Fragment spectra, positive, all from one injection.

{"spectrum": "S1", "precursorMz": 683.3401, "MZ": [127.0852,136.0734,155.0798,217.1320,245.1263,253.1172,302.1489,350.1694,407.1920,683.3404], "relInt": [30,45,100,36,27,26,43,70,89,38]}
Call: Formula: undetermined. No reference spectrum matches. Observed at 243 s.

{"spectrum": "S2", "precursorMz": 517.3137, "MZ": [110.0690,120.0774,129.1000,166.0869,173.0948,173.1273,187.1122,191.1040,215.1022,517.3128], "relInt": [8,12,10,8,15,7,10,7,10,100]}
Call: [M+Na]+ of C28H46O7; best candidate, uncertain: CC(CC(O)C(C)(O)C1CCC2(O)C3=C(CCC12C)C1(C)CC(O)C(O)CC1C(=O)C3)C(C)(C)O. Class: Steroids and steroid derivatives. This ion alone may not settle the call. Observed at 246 s.
Peaks: 173.0948 = C12H13O+; 517.3128 = C28H46NaO7+ (precursor)

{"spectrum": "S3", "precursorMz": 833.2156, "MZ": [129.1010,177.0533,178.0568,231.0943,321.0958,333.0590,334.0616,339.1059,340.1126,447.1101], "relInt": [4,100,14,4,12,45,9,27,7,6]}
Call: [M+H]+ of C38H40O21; a weak lead is COc1cc(C=CC(=O)OC2C(OCC3OC(Oc4c(-c5ccc(O)c(O)c5)oc5cc(O)c(OC)c(O)c5c4=O)C(O)C(O)C3O)OC(CO)C(O)C2O)ccc1O or something close to it. Class: Flavonoids. Observed at 244 s.
Candidates for C38H40O21 [M+H]+, with the chance of each: 0.15 COc1cc(C=CC(=O)OC2C(OCC3OC(Oc4c(-c5ccc(O)c(O)c5)oc5cc(O)c(OC)c(O)c5c4=O)C(O)C(O)C3O)OC(CO)C(O)C2O)ccc1O; 0.04 COc1cc(C=CC(=O)OC2C(OC3C(Oc4c(-c5ccc(O)c(O)c5)oc5cc(O)c(OC)c(O)c5c4=O)OC(CO)C(O)C3O)OC(CO)C(O)C2O)ccc1O (in silico); 0.81 something else
Peaks: 177.0533 = C10H9O3+; 339.1059 = C16H19O8+

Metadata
Source given for the study: food metagenome
Instrument: maXis
Run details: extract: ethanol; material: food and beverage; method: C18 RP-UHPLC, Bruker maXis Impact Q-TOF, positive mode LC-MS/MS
Dataset: Global Foodomics dataset 3500
